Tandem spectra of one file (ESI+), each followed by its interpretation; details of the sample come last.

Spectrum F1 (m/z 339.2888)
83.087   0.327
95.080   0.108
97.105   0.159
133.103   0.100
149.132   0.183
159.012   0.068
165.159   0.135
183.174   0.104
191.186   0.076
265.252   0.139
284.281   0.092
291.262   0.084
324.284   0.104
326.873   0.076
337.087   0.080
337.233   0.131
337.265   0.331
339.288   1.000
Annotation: Composition C21H39O3+; not identified further. A better scan would help confirm this. Eluted at 10.5 min.

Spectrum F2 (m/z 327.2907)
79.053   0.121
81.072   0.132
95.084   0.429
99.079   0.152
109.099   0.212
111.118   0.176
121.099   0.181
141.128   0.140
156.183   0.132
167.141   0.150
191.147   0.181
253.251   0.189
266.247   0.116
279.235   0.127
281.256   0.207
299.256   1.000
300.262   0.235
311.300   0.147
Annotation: Tentative composition C20H39O3+. A better scan would help confirm this. Eluted at 10.5 min.

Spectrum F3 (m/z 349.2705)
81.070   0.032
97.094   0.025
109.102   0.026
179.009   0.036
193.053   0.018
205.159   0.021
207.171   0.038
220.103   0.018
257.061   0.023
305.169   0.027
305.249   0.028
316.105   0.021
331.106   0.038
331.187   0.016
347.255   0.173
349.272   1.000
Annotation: Tentative composition C20H38NaO3+. Another ion of the same compound would help confirm this. Eluted at 10.5 min.

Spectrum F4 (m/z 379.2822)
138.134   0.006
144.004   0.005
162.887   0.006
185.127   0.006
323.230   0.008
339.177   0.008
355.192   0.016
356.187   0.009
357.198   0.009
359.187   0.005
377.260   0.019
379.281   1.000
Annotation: Composition C21H40NaO4+; not identified further. Another ion of the same compound would help confirm this. Eluted at 10.5 min.

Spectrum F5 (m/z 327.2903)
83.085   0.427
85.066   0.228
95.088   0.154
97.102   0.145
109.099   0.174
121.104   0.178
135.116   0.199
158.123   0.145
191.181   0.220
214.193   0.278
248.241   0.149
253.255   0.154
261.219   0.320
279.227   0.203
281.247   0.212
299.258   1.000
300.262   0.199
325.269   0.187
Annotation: Tentative composition C20H39O3+. Eluted at 10.5 min.

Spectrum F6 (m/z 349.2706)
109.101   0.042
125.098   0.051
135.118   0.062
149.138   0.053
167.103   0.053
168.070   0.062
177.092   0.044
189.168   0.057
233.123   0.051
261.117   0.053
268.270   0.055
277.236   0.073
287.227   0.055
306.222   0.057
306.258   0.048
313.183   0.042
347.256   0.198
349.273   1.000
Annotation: Tentative composition C20H38NaO3+. Another ion of the same compound would help confirm this. Eluted at 10.6 min.

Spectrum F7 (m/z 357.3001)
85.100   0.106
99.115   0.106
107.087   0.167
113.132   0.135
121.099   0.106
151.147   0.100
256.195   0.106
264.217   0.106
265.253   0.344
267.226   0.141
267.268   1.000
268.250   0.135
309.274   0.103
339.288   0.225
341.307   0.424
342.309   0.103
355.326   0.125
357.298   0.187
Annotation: Composition C21H41O4+; not identified further. (p = 0.98). Eluted at 10.6 min.
Peak formulas, by exact mass: 85.100 = C6H13+; 113.132 = C8H17+; 265.253 = C18H33O+ (loss of C3H8O3); 267.268 = C18H35O+ (loss of C3H6O3); 339.288 = C21H39O3+ (loss of H2O); 357.298 = C21H41O4+ (precursor)

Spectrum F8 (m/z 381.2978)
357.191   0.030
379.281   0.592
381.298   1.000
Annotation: Tentative composition C21H42NaO4+. Eluted at 10.6 min.

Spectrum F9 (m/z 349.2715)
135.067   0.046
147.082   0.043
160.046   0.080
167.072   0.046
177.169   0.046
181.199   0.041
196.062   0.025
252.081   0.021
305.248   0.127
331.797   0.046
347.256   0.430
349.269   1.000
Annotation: Composition C20H38NaO3+; not identified further. Another ion of the same compound would help confirm this. Eluted at 10.6 min.

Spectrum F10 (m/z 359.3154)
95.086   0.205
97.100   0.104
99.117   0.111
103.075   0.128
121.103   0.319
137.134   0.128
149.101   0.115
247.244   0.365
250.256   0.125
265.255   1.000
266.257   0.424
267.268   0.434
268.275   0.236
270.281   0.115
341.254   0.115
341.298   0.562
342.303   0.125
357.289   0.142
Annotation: Composition C21H43O4+; not identified further. Eluted at 10.6 min.

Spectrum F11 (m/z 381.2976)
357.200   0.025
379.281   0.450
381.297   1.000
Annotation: Tentative composition C21H42NaO4+. A better scan would help confirm this. Eluted at 10.6 min.

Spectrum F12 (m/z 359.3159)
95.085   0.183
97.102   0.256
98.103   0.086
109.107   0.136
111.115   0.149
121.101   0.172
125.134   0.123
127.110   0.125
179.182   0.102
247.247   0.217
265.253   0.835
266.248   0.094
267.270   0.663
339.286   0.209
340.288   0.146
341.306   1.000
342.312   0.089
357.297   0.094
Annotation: Composition C21H43O4+; not identified further. A better scan would help confirm this. (p = 0.98). Eluted at 10.6 min.
Peak formulas, by exact mass: 95.085 = C7H11+; 97.102 = C7H13+; 121.101 = C9H13+; 265.253 = C18H33O+ (loss of C3H10O3); 341.306 = C21H41O3+ (loss of H2O)

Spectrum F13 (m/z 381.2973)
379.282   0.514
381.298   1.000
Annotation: Tentative composition C21H42NaO4+. A better scan would help confirm this. Eluted at 10.6 min.

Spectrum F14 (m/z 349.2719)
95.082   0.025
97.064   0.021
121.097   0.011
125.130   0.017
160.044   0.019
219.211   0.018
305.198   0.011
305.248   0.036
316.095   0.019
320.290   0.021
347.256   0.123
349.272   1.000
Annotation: Tentative composition C22H37O3+. A better scan would help confirm this. Eluted at 10.6 min.

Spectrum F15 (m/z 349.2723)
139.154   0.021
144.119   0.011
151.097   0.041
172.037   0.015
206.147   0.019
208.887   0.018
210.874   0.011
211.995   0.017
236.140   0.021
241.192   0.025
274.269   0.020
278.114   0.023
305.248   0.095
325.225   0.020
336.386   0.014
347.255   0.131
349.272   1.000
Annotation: Tentative composition C22H37O3+. A better scan would help confirm this. Eluted at 10.6 min.

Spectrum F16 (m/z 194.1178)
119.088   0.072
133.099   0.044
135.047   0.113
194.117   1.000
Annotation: Composition C11H16NO2+; not identified further. Eluted at 10.7 min.

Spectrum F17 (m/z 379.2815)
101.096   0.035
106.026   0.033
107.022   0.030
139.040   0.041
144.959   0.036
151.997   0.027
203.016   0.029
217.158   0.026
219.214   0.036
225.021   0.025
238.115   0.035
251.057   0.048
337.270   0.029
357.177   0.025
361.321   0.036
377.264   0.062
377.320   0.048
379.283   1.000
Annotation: Precursor loses C2H2O to 337.270. By mass alone: 101.096 C6H13O+. No confident formula. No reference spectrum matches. Eluted at 10.7 min.

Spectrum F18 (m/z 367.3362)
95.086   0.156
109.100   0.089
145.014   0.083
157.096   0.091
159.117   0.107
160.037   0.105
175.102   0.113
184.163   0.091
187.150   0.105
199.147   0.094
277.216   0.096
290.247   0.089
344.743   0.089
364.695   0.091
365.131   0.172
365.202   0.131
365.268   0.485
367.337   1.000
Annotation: Tentative composition C27H43+. A better scan would help confirm this. Eluted at 10.7 min.

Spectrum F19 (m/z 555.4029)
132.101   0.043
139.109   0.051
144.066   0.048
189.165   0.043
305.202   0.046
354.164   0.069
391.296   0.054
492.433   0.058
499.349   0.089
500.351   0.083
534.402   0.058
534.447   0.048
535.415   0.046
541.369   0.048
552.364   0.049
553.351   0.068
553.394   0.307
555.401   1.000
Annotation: By mass alone: 144.066 C6H10NO3+. No confident formula. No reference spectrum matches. Eluted at 10.7 min.

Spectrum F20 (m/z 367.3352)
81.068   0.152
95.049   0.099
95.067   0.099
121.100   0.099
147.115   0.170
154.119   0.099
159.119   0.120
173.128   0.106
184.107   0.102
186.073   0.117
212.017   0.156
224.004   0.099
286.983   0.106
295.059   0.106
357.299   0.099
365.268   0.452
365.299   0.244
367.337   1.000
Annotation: Tentative composition C27H43+. A better scan would help confirm this. Much of the strong signal is not assigned to this ion. Eluted at 10.8 min.

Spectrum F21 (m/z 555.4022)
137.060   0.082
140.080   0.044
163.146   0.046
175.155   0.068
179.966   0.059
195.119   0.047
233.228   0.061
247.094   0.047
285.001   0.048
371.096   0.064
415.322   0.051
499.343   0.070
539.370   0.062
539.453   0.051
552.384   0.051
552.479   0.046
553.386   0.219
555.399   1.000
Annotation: No confident formula. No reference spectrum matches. Eluted at 10.8 min.

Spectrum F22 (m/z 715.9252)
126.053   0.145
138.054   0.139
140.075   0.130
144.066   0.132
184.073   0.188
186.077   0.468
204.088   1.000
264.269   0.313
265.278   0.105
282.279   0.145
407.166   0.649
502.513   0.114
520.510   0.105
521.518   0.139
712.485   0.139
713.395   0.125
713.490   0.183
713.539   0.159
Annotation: By mass alone: 144.066 C6H10NO3+. No confident formula. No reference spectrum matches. Eluted at 10.8 min.

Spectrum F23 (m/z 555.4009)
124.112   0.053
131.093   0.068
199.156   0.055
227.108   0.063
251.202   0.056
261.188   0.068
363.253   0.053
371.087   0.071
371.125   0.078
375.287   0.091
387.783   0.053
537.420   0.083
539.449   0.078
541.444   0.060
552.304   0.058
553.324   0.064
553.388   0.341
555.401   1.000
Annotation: By mass alone: 124.112 C8H14N+. No confident formula. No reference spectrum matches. Eluted at 10.8 min.

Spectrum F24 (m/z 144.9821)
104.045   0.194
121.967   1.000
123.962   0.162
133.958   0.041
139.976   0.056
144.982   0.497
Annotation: Reads as inorganic or metal-containing ion. (p = 0.80). Eluted at 10.9 min.

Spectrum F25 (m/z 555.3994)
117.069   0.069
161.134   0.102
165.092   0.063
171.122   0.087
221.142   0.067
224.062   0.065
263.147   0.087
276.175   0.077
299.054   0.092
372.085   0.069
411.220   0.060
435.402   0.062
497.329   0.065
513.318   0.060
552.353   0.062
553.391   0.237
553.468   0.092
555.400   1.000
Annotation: By mass alone: 165.092 C10H13O2+. No confident formula. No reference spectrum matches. Eluted at 10.9 min.

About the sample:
Organism: Mus musculus
MS platform: maXis
Extract: ethanol-water (9:1)
Health: NASH, obesity, HCC, ABX
Time: 11 months
Method: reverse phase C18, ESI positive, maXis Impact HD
Treatment: high-fat diet
Material: feces
Strain: C57Bl/6
Antibiotics: ampicillin, vancomycin, neomycin, metronidazole
Title: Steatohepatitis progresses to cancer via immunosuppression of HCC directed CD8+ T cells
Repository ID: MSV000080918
